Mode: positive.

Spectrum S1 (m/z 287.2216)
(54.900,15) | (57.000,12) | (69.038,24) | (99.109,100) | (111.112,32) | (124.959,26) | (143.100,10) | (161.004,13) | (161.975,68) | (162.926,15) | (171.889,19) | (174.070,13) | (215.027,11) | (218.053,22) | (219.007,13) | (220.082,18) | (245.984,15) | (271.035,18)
Best ion formula, uncertain: C16H31O4+. Some main peaks are unassigned, so the spectrum may be mixed. RT 57.4 min.

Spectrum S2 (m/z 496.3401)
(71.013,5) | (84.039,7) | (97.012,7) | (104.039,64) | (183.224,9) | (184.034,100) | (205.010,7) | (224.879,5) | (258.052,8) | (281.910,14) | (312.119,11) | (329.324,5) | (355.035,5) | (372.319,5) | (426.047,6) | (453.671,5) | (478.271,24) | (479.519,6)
Best ion formula, uncertain: C24H51NO7P+. RT 57.4 min.

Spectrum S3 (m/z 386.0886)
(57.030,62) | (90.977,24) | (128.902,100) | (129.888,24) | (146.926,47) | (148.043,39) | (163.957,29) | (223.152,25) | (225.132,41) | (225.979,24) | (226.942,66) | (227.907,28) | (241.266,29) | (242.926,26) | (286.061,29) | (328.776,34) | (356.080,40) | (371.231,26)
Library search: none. No confident formula. RT 57.4 min.

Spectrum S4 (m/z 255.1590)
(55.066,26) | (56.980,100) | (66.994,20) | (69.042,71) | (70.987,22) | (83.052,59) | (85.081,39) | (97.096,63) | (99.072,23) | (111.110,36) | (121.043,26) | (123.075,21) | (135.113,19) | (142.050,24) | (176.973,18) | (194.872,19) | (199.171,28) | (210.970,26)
Best ion formula, uncertain: C14H23O4+. This ion alone may not settle the call. Some main peaks are unassigned, so the spectrum may be mixed. RT 57.4 min.

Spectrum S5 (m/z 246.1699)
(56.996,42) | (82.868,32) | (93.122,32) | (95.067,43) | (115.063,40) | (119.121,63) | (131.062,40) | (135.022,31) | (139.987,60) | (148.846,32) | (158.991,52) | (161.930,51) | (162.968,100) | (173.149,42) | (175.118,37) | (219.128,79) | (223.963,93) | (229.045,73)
Best ion formula, uncertain: C12H24NO4+. Some main peaks are unassigned, so the spectrum may be mixed. RT 57.4 min.

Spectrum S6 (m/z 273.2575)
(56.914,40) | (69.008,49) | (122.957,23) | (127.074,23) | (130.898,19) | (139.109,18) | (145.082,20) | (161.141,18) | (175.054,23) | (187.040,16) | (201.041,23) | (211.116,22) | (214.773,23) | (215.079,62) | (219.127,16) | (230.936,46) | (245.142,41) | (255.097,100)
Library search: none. No confident formula. RT 57.5 min.

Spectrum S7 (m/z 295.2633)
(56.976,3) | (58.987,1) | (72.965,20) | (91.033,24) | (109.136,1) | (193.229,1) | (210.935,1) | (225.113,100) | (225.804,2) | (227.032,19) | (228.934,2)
Best ion formula, uncertain: C19H35O2+. Some main peaks are unassigned, so the spectrum may be mixed. RT 57.4 min.

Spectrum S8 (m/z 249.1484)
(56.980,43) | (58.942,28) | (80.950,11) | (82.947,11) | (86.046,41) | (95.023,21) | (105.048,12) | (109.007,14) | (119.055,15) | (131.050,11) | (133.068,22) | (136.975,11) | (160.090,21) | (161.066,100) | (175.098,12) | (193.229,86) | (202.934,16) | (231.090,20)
Best ion formula, uncertain: C15H21O3+. Some main peaks are unassigned, so the spectrum may be mixed. RT 57.4 min.

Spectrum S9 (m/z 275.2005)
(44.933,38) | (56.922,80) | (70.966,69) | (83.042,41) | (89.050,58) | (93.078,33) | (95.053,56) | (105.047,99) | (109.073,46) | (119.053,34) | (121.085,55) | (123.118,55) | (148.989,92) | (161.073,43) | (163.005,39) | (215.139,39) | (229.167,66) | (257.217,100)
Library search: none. No confident formula. RT 57.4 min.

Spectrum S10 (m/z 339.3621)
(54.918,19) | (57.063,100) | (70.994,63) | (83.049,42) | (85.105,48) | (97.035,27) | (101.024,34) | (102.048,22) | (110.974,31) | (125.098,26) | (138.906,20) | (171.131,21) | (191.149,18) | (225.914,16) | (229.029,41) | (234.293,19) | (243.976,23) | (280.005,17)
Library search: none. No confident formula. RT 57.4 min.

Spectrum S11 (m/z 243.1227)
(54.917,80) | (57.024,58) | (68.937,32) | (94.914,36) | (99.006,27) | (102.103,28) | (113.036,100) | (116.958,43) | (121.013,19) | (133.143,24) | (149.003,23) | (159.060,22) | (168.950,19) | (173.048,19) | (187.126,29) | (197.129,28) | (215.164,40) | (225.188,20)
Best ion formula, uncertain: C12H19O5+. This ion alone may not settle the call. Some main peaks are unassigned, so the spectrum may be mixed. RT 57.5 min.

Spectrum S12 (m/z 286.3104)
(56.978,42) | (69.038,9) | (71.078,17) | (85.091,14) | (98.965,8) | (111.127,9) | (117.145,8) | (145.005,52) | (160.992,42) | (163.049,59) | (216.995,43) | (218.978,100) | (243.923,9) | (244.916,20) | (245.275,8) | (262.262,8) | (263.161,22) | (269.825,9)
Best ion formula, uncertain: C18H40NO+. Some main peaks are unassigned, so the spectrum may be mixed. RT 57.4 min.

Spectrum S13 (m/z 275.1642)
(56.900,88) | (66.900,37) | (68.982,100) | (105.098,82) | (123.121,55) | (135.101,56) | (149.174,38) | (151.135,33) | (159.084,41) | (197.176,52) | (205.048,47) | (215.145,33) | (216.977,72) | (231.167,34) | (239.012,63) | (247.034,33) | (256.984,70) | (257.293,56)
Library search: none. No confident formula. RT 57.4 min.

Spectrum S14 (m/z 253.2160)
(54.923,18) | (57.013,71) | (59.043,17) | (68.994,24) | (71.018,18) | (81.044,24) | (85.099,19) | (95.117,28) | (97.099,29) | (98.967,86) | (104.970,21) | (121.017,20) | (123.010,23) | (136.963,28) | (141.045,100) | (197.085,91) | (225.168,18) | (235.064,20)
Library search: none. No confident formula. RT 57.4 min.

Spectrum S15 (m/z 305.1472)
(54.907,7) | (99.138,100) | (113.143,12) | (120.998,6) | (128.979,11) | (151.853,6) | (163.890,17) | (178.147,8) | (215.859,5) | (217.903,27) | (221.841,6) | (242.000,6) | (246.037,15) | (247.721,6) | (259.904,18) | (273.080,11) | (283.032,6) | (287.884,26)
Best ion formula, uncertain: C14H22N2NaO4+. This ion alone may not settle the call. Some main peaks are unassigned, so the spectrum may be mixed. RT 57.4 min.

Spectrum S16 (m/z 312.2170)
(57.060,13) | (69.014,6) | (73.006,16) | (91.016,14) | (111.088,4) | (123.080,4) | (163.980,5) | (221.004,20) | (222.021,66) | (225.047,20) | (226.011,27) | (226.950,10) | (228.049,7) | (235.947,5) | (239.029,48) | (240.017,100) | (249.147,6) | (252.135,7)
Best ion formula, uncertain: C17H30NO4+. Some main peaks are unassigned, so the spectrum may be mixed. RT 57.4 min.

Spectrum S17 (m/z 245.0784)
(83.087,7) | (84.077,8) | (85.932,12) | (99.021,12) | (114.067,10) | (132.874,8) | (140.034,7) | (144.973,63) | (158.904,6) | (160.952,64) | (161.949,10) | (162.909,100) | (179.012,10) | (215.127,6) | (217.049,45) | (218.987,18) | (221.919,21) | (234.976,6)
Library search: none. No confident formula. Mass differences fit C6H10O4 to 99.021. RT 57.4 min.

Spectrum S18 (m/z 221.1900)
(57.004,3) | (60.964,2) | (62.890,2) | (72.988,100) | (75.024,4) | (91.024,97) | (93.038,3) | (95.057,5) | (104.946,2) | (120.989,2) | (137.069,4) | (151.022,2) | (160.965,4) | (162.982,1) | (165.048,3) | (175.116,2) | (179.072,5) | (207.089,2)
Best ion formula, uncertain: C15H25O+. This ion alone may not settle the call. Some main peaks are unassigned, so the spectrum may be mixed. RT 57.4 min.

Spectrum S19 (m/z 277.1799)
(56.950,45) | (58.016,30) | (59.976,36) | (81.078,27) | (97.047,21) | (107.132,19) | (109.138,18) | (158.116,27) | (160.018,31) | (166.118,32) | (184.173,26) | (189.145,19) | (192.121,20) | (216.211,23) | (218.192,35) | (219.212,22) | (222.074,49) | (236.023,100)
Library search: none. No confident formula. RT 57.4 min.

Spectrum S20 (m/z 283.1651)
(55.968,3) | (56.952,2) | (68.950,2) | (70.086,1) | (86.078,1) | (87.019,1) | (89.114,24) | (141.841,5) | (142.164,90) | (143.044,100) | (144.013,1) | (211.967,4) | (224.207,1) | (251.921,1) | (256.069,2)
Best ion formula, uncertain: C14H23N2O4+. A better scan would help confirm this. Some main peaks are unassigned, so the spectrum may be mixed. RT 57.4 min.

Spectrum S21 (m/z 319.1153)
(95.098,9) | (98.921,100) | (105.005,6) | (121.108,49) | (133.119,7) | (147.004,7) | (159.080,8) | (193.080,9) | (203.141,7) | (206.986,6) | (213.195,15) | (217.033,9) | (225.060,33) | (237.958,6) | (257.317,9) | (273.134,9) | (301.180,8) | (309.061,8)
Best ion formula, uncertain: C15H20NaO6+. This ion alone may not settle the call. Some main peaks are unassigned, so the spectrum may be mixed. RT 57.4 min.

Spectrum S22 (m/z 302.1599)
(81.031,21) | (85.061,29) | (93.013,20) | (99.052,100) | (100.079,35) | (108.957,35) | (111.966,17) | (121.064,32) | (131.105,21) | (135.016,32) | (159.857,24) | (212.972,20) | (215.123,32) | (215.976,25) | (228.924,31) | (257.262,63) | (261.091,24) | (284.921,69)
Composition C14H24NO6+; not identified further. A better scan would help confirm this. Some main peaks are unassigned, so the spectrum may be mixed. RT 57.4 min.

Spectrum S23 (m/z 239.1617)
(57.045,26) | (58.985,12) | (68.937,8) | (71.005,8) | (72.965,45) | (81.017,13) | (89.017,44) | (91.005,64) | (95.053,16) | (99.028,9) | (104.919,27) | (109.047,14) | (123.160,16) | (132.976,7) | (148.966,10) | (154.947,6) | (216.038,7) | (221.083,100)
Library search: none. No confident formula. RT 57.4 min.

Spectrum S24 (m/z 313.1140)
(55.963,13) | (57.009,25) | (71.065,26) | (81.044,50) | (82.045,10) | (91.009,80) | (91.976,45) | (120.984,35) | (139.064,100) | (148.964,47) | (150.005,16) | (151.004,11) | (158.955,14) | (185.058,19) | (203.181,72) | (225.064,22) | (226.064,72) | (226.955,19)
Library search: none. No confident formula. RT 57.5 min.

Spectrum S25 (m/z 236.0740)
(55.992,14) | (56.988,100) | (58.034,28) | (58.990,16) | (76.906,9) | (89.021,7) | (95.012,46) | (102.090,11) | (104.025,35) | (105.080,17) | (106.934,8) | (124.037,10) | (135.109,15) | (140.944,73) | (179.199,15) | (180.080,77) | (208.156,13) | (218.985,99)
Best ion formula, uncertain: C12H14NO2S+. RT 57.4 min.

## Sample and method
Species: Homo sapiens
Mass spectrometer: Orbitrap Eclipse
Study design: Lipidomics of NIST SRM 1950 reference plasma was used to test a capillary LC/nanoelectrospray method on an Orbitrap Tribrid instrument. MS/MS acquisition in the Orbitrap analyzer was compared with acquisition in the quadrupole linear ion trap (QLT), each in triplicate.
Preparation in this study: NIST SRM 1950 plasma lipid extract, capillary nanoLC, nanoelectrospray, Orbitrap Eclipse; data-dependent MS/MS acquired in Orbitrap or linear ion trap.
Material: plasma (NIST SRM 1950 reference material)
Method: MS/MS in quadrupole linear ion trap
Dataset: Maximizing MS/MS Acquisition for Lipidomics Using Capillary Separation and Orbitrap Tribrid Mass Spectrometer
Tags: lipidomics, nanoLC, tribrid instrument
